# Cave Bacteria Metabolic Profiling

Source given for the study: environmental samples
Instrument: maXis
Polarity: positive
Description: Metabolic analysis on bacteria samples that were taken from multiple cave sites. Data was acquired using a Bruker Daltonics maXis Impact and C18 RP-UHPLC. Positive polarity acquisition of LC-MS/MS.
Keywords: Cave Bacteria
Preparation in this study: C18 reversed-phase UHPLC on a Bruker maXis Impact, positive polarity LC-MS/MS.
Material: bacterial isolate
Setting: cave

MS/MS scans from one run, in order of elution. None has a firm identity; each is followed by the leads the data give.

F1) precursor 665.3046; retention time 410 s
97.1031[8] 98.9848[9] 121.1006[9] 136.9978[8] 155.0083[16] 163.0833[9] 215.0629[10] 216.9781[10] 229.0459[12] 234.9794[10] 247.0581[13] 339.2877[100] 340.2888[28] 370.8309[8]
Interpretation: Low-mass fragments fit 97.1031 C7H13+.

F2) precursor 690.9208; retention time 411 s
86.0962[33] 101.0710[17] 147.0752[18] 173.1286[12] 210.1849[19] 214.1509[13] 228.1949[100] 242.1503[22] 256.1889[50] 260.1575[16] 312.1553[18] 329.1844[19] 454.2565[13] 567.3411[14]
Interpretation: Low-mass fragments fit 147.0752 C5H11N2O3+, 101.0710 C4H9N2O+, 86.0962 C5H12N+. Commonly read as 86.0962 (leucine or isoleucine immonium), though other structures fit.

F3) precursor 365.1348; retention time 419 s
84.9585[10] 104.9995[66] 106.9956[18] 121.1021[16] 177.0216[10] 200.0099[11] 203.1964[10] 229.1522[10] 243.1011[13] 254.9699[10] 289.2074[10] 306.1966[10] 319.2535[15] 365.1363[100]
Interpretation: Low-mass fragments fit 121.1021 C9H13+.
